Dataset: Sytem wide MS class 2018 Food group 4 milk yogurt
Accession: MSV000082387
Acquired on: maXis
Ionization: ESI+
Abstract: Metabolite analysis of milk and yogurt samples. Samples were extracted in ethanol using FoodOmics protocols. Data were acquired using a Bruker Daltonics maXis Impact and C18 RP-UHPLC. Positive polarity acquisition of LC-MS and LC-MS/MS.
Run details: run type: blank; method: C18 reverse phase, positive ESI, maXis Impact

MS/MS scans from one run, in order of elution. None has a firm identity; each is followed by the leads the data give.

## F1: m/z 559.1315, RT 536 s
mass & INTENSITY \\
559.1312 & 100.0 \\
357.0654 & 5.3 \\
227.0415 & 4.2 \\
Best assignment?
Likely siloxane background ion. A better scan would help confirm this.

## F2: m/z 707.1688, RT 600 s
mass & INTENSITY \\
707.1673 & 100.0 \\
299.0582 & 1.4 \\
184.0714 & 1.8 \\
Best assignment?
Likely siloxane background ion. A better scan would help confirm this.

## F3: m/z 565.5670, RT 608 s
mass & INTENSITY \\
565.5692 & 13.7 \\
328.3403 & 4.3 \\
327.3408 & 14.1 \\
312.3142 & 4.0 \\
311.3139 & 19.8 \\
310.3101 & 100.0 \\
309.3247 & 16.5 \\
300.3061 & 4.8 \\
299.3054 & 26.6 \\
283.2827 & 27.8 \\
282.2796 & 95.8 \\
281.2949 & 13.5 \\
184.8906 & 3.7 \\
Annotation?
[M+H]+ of C36H72N2O2; a weak lead is N-[2-(hexadecanoylamino)ethyl]octadecanamide, CCCCCCCCCCCCCCCCCC(=O)NCCNC(=O)CCCCCCCCCCCCCCC or something close to it.
Chance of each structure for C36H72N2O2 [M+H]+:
  N-[2-(hexadecanoylamino)ethyl]octadecanamide, CCCCCCCCCCCCCCCCCC(=O)NCCNC(=O)CCCCCCCCCCCCCCC 0.43
  none of these 0.57
Assigned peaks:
  565.5692: C36H73N2O2+ precursor
  310.3101: C20H40NO+
  299.3054: C18H39N2O+
  282.2796: C18H36NO+
  281.2949: C18H37N2+

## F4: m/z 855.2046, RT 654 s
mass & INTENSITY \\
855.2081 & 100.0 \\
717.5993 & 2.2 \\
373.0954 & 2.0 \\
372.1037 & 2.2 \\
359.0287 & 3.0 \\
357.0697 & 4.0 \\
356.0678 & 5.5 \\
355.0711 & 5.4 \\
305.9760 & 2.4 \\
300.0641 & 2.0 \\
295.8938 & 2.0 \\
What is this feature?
Likely siloxane background ion.

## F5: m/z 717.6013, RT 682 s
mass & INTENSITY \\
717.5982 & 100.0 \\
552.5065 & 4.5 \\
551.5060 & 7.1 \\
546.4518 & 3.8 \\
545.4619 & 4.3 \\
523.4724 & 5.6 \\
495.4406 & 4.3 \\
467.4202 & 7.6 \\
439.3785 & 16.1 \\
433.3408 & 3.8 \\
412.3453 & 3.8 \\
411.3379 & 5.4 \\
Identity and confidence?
C43H82NaO6+; most likely C43H82O6 as [M+Na]+. No structure assigned. Likely class: Glycerolipids.
Assigned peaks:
  717.5982: C43H82NaO6+ precursor
  551.5060: C35H67O4+
  467.4202: C31H56NaO+
  439.3785: C27H51O4+

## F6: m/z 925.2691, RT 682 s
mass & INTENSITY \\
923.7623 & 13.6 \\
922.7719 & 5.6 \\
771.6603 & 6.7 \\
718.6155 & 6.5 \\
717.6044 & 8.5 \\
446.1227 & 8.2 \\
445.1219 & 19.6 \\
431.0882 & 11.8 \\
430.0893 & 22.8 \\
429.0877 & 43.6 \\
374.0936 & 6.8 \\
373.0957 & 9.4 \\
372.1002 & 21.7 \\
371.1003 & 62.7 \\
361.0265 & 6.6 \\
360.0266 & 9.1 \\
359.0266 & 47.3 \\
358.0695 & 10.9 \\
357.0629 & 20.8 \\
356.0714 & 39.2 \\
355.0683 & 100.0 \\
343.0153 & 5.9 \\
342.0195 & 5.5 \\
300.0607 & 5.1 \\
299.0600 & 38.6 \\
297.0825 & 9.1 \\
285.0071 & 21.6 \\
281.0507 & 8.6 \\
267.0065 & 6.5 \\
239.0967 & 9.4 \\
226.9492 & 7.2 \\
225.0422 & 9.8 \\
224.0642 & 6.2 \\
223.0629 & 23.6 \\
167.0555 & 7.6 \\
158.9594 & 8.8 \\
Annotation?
Likely siloxane background ion.

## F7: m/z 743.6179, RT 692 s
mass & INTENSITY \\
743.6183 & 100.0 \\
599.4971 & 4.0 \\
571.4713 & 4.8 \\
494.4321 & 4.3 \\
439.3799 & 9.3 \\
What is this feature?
Tentative composition C47H83O6+.
Assigned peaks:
  743.6183: C47H83O6+ precursor
  571.4713: C37H63O4+
  439.3799: C27H51O4+

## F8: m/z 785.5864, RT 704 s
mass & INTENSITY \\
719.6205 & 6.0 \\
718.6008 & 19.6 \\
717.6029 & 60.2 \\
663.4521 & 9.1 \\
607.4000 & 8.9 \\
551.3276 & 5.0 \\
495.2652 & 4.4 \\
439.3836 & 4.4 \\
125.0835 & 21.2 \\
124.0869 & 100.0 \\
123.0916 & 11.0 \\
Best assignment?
By mass alone: 124.0869 C6H10N3+, 123.0916 C7H11N2+. Formula: undetermined. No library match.

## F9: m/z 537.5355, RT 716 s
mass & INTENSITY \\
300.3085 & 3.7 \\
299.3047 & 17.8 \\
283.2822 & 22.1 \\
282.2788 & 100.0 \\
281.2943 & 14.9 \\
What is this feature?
[M+H]+ of C34H68N2O2; a weak lead is N-[2-(hexadecanoylamino)ethyl]hexadecanamide, CCCCCCCCCCCCCCCC(=O)NCCNC(=O)CCCCCCCCCCCCCCC or something close to it. Likely class: Fatty Acyls.
Chance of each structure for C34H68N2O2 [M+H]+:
  N-[2-(hexadecanoylamino)ethyl]hexadecanamide, CCCCCCCCCCCCCCCC(=O)NCCNC(=O)CCCCCCCCCCCCCCC 0.68
  none of these 0.32
Assigned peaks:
  299.3047: C18H39N2O+
  282.2788: C18H36NO+
  281.2943: C18H37N2+

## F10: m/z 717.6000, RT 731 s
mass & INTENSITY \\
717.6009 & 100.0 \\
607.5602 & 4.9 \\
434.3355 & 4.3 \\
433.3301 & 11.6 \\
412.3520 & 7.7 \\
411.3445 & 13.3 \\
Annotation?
C43H82NaO6+; most likely C43H82O6 as [M+Na]+. No structure assigned. Likely class: Glycerolipids.
Assigned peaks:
  717.6009: C43H82NaO6+ precursor
  433.3301: C25H46NaO4+
  411.3445: C23H48NaO4+

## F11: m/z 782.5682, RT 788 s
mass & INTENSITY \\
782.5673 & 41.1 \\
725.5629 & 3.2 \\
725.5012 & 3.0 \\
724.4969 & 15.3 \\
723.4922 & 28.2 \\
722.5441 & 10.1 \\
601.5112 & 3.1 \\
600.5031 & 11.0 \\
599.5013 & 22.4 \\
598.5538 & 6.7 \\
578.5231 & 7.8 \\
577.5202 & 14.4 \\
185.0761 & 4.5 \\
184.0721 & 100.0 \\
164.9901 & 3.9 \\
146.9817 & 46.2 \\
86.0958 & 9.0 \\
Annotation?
Ion formula C42H82NNaO8P+; adduct and structure open. Likely class: Glycerophospholipids.
Assigned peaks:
  782.5673: C42H82NNaO8P+ precursor
  723.4922: C39H73NaO8P+ loss of C3H9N
  722.5441: C40H78NNaO6P+ loss of C2H4O2
  577.5202: C37H69O4+
  146.9817: C2H5NaO4P+
  86.0958: C5H12N+

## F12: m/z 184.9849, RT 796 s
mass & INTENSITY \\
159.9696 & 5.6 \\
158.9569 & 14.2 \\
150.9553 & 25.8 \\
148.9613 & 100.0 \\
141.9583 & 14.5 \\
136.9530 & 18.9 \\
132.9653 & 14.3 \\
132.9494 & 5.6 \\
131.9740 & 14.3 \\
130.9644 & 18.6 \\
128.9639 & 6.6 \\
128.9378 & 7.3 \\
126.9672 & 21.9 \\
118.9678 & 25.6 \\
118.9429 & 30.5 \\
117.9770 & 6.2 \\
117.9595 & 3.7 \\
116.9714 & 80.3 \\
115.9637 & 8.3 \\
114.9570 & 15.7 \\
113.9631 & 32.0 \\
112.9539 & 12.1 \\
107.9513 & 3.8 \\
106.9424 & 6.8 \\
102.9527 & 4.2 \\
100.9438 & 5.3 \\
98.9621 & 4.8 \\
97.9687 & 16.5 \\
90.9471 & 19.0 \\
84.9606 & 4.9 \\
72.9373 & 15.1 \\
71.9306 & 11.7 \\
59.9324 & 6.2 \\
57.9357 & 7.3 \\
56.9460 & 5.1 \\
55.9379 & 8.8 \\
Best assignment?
Likely inorganic or metal-containing ion.
